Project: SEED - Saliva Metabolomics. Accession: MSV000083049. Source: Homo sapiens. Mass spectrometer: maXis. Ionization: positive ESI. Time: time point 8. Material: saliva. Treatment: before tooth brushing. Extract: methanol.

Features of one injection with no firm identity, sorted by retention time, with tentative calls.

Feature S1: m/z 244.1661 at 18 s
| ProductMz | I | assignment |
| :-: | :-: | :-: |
| 70.0659 | 0.23 | C4H8N+ |
| 83.0612 | 0.18 | C4H7N2+ |
| 84.0448 | 0.15 | C4H6NO+ |
| 84.0814 | 0.77 | C5H10N+ |
| 85.0839 | 0.05 |  |
| 95.0243 | 0.06 | C4H3N2O+ |
| 107.0615 | 0.03 |  |
| 110.0715 | 0.09 | C5H8N3+ |
| 112.0512 | 1.00 | C4H6N3O+ |
| 112.0777 | 0.03 |  |
| 113.0541 | 0.04 |  |
| 116.0714 | 0.39 | C5H10NO2+ |
| 125.0702 | 0.05 | C6H9N2O+ |
| 129.0657 | 0.19 | C5H9N2O2+ |
| 129.1029 | 0.14 | C6H13N2O+ |
| 130.0504 | 0.15 | C5H8NO3+ |
| 139.0855 | 0.04 |  |
| 147.0781 | 0.04 |  |
| 168.0574 | 0.03 |  |
| 181.0994 | 0.07 |  |
| 226.1194 | 0.28 |  |
| 227.1031 | 0.12 |  |
-> [M+H]+ of C11H21N3O3; a weak lead is Lysylproline, NCCCCC(N)C(=O)N1CCCC1C(=O)O or something close to it. Class: Carboxylic acids and derivatives.
Chance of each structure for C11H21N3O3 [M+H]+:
- Lysylproline, NCCCCC(N)C(=O)N1CCCC1C(=O)O 0.62
- something else 0.38

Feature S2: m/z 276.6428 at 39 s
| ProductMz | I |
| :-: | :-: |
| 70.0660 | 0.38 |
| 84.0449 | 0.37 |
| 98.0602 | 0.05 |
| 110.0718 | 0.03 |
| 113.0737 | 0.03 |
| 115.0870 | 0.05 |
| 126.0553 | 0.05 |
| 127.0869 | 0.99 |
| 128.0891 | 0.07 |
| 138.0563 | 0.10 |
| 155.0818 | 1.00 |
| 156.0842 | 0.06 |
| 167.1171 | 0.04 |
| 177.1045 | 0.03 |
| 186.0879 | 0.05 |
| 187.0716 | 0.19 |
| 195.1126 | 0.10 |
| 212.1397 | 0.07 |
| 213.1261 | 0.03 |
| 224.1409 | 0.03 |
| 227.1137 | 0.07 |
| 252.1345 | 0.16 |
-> Small ions: 70.0660 C4H8N+. No formula scored well. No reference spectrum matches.

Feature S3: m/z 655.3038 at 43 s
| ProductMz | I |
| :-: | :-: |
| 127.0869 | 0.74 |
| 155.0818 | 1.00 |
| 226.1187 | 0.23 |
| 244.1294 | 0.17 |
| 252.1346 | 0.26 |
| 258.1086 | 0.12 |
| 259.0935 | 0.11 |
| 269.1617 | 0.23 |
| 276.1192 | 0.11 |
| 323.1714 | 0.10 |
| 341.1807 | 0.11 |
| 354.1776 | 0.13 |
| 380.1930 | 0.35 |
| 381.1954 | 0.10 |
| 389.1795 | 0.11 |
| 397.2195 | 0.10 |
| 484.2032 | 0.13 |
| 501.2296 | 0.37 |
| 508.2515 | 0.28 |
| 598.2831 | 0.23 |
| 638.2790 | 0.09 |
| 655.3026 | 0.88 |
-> Candidate ion formulas, none certain: C26H47N4O15+, score 0.26; C31H47N2O13+, score 0.25. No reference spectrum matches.

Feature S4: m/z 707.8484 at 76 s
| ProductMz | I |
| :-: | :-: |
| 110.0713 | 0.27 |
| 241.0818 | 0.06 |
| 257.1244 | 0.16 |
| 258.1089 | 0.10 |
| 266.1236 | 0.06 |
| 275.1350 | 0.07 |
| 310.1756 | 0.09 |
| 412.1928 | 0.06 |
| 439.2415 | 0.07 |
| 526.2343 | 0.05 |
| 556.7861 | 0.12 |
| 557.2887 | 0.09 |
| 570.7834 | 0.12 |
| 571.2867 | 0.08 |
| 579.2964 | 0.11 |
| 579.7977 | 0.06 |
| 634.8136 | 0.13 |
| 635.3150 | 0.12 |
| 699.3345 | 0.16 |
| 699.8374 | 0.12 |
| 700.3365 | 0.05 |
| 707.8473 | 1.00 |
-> No formula scored well. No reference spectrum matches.

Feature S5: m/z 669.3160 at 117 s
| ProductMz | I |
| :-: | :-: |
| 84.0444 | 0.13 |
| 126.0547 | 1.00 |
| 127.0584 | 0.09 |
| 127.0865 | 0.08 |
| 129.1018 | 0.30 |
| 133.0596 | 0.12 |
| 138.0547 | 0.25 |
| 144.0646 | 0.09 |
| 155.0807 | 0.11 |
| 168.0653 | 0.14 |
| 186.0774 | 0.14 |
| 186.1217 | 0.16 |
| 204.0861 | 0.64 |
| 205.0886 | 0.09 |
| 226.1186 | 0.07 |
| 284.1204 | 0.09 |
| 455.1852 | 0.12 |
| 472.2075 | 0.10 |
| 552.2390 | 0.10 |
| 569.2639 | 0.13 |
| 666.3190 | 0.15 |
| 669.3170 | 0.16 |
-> Small ions: 84.0444 C4H6NO+. No formula scored well. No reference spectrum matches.

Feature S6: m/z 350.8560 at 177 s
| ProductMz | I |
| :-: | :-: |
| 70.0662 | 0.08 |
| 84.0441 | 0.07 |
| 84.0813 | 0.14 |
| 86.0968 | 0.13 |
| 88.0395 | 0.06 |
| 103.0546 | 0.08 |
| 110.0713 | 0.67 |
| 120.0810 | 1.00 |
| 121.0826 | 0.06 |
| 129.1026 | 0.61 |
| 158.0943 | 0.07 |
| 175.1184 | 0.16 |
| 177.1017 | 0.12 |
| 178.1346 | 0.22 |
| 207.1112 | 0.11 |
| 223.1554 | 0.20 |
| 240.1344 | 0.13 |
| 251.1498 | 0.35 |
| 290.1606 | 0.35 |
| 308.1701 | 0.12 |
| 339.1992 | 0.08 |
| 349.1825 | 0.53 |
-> Small ions: 120.0810 C8H10N+, 103.0546 C8H7+, 88.0395 C3H6NO2+, 86.0968 C5H12N+, 84.0813 C5H10N+, 84.0441 C4H6NO+, 70.0662 C4H8N+. No formula scored well. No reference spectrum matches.

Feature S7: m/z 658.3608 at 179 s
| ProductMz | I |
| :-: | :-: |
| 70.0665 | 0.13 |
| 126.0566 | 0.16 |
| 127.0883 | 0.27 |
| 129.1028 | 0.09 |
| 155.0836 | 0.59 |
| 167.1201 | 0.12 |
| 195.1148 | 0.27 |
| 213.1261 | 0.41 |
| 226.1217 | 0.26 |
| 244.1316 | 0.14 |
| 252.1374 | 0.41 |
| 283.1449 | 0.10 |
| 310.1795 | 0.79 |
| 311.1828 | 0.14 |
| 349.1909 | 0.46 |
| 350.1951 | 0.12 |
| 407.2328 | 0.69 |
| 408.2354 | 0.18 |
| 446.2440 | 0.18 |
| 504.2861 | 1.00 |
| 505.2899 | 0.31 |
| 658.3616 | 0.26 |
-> No formula scored well. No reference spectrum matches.

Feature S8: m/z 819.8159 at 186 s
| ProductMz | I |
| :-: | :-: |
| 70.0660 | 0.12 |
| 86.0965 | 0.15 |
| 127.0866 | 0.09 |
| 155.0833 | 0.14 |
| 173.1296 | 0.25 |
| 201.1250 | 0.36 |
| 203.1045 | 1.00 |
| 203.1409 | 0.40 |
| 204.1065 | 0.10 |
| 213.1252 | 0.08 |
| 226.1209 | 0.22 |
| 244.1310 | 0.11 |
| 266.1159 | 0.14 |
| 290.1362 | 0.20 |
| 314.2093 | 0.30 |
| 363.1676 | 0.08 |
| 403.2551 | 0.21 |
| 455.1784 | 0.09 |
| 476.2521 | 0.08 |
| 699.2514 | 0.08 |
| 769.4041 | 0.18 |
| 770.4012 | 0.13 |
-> Small ions: 86.0965 C5H12N+, 70.0660 C4H8N+. No formula scored well. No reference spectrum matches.

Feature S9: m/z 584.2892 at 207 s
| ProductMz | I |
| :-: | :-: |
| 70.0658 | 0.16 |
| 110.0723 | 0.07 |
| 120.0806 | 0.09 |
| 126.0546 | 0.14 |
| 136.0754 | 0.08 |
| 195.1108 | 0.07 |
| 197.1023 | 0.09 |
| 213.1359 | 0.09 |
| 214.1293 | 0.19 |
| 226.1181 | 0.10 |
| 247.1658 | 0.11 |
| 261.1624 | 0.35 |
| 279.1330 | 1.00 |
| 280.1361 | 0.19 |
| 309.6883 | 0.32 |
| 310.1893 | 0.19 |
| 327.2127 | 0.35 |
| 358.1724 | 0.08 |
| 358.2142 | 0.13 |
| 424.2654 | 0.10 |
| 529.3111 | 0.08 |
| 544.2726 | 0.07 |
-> Small ions: 120.0806 C8H10N+, 70.0658 C4H8N+. No formula scored well. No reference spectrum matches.

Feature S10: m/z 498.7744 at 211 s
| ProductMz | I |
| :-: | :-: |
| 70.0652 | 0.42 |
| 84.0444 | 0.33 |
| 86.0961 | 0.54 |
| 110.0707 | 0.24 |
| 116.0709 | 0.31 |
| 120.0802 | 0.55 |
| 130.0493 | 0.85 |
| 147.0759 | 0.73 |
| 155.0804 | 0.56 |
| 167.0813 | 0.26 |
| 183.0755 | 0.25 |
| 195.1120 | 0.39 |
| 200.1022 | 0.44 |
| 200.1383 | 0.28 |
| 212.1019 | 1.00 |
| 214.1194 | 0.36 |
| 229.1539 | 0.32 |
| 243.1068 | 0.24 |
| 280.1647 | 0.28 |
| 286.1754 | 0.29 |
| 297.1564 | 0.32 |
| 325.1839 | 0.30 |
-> Small ions: 147.0759 C5H11N2O3+, 116.0709 C5H10NO2+, 86.0961 C5H12N+, 84.0444 C4H6NO+, 70.0652 C4H8N+. No formula scored well. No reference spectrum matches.

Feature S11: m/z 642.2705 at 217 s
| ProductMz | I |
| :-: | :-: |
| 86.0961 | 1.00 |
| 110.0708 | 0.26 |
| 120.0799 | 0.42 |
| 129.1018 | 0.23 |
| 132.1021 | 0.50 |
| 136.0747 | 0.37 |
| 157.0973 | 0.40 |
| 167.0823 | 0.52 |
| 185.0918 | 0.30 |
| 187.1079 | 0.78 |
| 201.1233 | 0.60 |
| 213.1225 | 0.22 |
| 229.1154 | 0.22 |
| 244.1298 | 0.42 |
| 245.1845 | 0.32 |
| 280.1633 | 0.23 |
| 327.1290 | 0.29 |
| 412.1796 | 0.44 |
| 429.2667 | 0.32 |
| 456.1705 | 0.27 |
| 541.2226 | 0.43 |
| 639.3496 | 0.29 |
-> Small ions: 86.0961 C5H12N+. No formula scored well. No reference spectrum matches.

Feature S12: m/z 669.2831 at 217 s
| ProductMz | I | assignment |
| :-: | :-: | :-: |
| 86.0967 | 0.19 | C5H12N+ |
| 120.0813 | 0.44 | C8H10N+ |
| 126.0550 | 0.19 | C6H8NO2+ |
| 129.0661 | 0.15 | C5H9N2O2+ |
| 129.1015 | 0.24 | C6H13N2O+ |
| 136.0749 | 1.00 | C8H10NO+ |
| 155.0816 | 0.31 | C7H11N2O2+ |
| 166.0852 | 0.27 |  |
| 173.0919 | 0.58 | C7H13N2O3+ |
| 185.1650 | 0.16 | C10H21N2O+ |
| 195.1121 | 0.22 | C10H15N2O2+ |
| 213.1202 | 0.22 | C5H17N4O5+ |
| 230.1136 | 0.30 | C9H16N3O4+ |
| 237.1228 | 0.31 | C12H17N2O3+ |
| 240.0997 | 0.46 |  |
| 265.1168 | 0.39 |  |
| 267.1313 | 0.36 |  |
| 310.1737 | 0.18 |  |
| 403.1581 | 0.16 |  |
| 407.2239 | 0.33 |  |
| 486.1925 | 0.16 | C29H28NO6+ |
| 504.2076 | 0.20 | C23H30N5O8+ |
-> Best ion formula, uncertain: C32H41N6O10+. This scan alone may not settle the call.

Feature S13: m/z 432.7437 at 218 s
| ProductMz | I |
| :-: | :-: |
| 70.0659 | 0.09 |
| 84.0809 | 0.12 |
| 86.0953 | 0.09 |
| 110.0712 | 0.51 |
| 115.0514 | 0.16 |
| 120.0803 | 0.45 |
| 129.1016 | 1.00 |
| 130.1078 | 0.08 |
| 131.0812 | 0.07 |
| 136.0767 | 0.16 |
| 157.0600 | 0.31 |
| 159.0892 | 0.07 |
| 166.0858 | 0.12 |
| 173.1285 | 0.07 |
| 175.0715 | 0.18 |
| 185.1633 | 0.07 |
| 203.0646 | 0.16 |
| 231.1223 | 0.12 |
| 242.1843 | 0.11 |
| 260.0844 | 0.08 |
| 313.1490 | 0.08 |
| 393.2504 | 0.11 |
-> Small ions: 136.0767 C8H10NO+, 131.0812 C5H11N2O2+, 120.0803 C8H10N+, 86.0953 C5H12N+, 84.0809 C5H10N+, 70.0659 C4H8N+. No formula scored well. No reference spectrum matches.

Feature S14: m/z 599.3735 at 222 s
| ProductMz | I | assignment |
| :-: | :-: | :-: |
| 70.0669 | 0.15 |  |
| 86.0961 | 0.20 | C5H12N+ |
| 110.0719 | 0.15 | C5H8N3+ |
| 120.0814 | 0.22 | C8H10N+ |
| 126.0578 | 0.08 |  |
| 129.1017 | 0.23 | C6H13N2O+ |
| 136.0745 | 0.37 |  |
| 159.0891 | 0.08 |  |
| 183.1476 | 0.39 |  |
| 187.1427 | 0.49 |  |
| 188.1457 | 0.08 |  |
| 203.1024 | 0.17 |  |
| 211.1436 | 0.33 | C11H19N2O2+ |
| 212.1451 | 0.10 |  |
| 215.1379 | 0.40 |  |
| 229.1561 | 0.07 | C11H21N2O3+ |
| 247.1125 | 0.07 | C18H15O+ |
| 286.1738 | 1.00 | C8H24N5O6+ |
| 287.1779 | 0.17 |  |
| 385.2434 | 0.07 |  |
| 411.1328 | 0.09 |  |
| 597.2026 | 0.15 |  |
-> Likely formula C28H50N6O8 ([M+H]+, ion C28H51N6O8+). Class: Polypeptides. This scan alone may not settle the call.

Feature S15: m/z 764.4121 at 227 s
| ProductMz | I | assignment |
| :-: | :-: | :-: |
| 229.1532 | 0.05 |  |
| 310.1720 | 0.02 |  |
| 355.1550 | 0.01 |  |
| 407.2281 | 0.01 |  |
| 504.2812 | 0.02 |  |
| 516.3497 | 0.02 |  |
| 518.2935 | 0.01 |  |
| 550.3143 | 0.05 |  |
| 551.3207 | 0.02 |  |
| 562.3618 | 0.01 |  |
| 631.3749 | 0.07 |  |
| 632.3767 | 0.03 |  |
| 649.3865 | 0.17 |  |
| 650.3881 | 0.06 |  |
| 659.3661 | 0.04 |  |
| 660.3772 | 0.01 |  |
| 677.3808 | 0.04 |  |
| 678.3822 | 0.01 |  |
| 703.4047 | 0.01 | C33H56N6NaO9+ (loss of CH3NO2) |
| 746.3997 | 0.04 |  |
| 747.3922 | 0.02 | C34H56N6NaO11+ (loss of NH3) |
| 764.4112 | 1.00 | C34H59N7NaO11+ (precursor) |
-> Likely formula C34H59N7O11 ([M+Na]+, ion C34H59N7NaO11+). This ion alone may not settle the call.

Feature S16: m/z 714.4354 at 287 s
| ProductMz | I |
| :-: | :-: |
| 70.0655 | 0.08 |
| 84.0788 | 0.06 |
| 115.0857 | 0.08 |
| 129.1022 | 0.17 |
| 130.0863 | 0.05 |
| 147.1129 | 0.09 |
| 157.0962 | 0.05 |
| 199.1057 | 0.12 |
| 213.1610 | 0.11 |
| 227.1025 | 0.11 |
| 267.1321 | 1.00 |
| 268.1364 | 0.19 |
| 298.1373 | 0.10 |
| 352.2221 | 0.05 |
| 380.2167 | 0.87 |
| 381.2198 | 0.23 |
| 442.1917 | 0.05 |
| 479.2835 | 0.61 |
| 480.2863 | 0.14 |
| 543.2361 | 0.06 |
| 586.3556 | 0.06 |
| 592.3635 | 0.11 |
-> Small ions: 115.0857 C5H11N2O+, 70.0655 C4H8N+. No formula scored well. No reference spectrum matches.

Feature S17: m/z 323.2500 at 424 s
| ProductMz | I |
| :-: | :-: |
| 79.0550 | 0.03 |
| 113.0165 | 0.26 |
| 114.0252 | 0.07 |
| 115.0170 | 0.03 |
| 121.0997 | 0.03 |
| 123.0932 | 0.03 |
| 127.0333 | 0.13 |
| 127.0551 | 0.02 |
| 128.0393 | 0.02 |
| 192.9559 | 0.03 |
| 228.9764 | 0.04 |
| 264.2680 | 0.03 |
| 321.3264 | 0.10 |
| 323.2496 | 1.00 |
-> Small ions: 127.0551 C10H7+, 79.0550 C6H7+. No formula scored well. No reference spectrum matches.

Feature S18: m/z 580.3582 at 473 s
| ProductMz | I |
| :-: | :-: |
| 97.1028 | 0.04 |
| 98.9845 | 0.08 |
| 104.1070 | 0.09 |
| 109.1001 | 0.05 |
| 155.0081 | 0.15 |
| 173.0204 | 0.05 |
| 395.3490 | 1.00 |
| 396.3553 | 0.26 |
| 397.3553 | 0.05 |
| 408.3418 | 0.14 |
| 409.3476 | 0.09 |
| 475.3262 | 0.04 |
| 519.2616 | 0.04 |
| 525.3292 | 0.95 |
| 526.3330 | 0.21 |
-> Tentatively the lipid LPS 22:1 (C28H54NO9P, [M+H]+).

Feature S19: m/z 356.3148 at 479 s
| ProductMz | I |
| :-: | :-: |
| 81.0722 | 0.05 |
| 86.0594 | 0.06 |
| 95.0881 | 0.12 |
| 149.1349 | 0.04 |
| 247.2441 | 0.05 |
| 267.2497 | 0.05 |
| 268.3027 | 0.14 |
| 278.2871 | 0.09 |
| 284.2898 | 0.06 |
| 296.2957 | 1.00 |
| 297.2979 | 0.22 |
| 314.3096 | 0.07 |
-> Precursor loses C2H4O2 to 296.2957. Small ions: 86.0594 C4H8NO+. Candidate ion formulas, none certain: C21H42NO3+, score 0.34. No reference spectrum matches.

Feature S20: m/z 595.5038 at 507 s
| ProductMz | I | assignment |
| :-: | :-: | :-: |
| 70.0651 | 0.09 | C4H8N+ |
| 113.0739 | 0.09 |  |
| 115.0862 | 1.00 | C5H11N2O+ |
| 116.0692 | 0.10 |  |
| 133.0950 | 0.09 |  |
| 138.0538 | 0.14 | C7H8NO2+ |
| 141.0682 | 0.09 |  |
| 159.0748 | 0.11 |  |
| 184.0718 | 0.09 |  |
| 191.1767 | 0.06 | C9H23N2O2+ |
| 236.2392 | 0.07 | C16H30N+ |
| 264.2664 | 0.05 |  |
| 305.2601 | 0.10 | C19H33N2O+ |
| 323.2681 | 0.41 | C19H35N2O2+ |
| 324.2554 | 0.31 |  |
| 325.2616 | 0.10 |  |
| 341.2805 | 0.28 | C19H37N2O3+ |
| 369.3100 | 0.19 | C21H41N2O3+ |
| 577.5312 | 0.10 |  |
| 578.5283 | 0.12 |  |
| 580.5533 | 0.06 |  |
| 595.5027 | 0.37 | C35H67N2O5+ (precursor) |
-> [M+H]+ of C35H66N2O5; a weak lead is CCCCCCC=CCCCCCCCC(=O)OC(CCCCCC)CCCCCCC(=O)NC(CCCN)C(=O)O or something close to it. Class: Carboxylic acids and derivatives.
Chance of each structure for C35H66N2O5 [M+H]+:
- CCCCCCC=CCCCCCCCC(=O)OC(CCCCCC)CCCCCCC(=O)NC(CCCN)C(=O)O 0.28
- CCCCC=CCCCCCCCC(=O)OC(CCCCCCCC)CCCCCCC(=O)NC(CCCN)C(=O)O 0.07
- CCCCCCC=CCCCCCCCC(=O)OC(CCCCCCC)CCCCCC(=O)NC(CCCN)C(=O)O (in silico) 0.03
- something else 0.62

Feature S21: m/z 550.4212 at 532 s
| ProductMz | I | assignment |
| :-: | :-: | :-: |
| 98.9861 | 0.45 |  |
| 155.0099 | 0.71 | C3H8O5P+ |
| 173.0213 | 0.36 | C3H10O6P+ |
| 298.3497 | 0.21 |  |
| 299.0629 | 0.21 |  |
| 376.3929 | 1.00 | C26H50N+ |
| 377.3972 | 0.47 |  |
| 394.4048 | 0.40 | C26H52NO+ |
| 474.3793 | 0.15 |  |
| 547.4489 | 0.15 |  |
| 548.4055 | 0.43 |  |
-> Best ion formula, uncertain: C29H61NO6P+.

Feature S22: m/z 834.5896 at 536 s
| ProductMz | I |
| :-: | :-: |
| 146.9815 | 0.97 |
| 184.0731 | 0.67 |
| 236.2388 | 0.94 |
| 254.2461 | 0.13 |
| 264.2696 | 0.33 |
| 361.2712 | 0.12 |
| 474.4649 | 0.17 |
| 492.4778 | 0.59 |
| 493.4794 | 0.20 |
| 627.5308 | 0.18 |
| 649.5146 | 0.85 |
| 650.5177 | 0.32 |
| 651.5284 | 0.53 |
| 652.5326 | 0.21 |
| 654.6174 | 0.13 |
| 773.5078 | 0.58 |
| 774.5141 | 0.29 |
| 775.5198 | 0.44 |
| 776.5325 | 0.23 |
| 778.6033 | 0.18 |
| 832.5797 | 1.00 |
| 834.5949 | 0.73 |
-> Precursor loses C3H9N to 775.5198. No formula scored well. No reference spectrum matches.

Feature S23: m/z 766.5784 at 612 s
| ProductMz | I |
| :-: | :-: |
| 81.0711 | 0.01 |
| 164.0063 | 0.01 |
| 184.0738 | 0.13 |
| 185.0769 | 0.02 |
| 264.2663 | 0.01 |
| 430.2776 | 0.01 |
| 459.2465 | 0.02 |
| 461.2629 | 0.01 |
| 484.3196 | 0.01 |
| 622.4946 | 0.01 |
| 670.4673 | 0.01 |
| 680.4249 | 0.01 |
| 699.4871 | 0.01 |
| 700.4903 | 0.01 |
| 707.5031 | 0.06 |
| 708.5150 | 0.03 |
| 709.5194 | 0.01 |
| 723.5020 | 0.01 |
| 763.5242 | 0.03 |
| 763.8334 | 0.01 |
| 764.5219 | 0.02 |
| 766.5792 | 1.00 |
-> Precursor loses C3H9N to 707.5031. Small ions: 81.0711 C6H9+. No formula scored well. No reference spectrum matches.

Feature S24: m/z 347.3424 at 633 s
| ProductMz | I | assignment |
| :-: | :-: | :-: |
| 89.9479 | 0.06 |  |
| 110.0775 | 0.05 |  |
| 123.0929 | 0.19 | C7H11N2+ |
| 124.0930 | 0.05 |  |
| 332.3189 | 0.05 | C22H40N2+• |
| 347.3421 | 1.00 | C23H43N2+ (precursor) |
-> Best ion formula, uncertain: C23H43N2+.
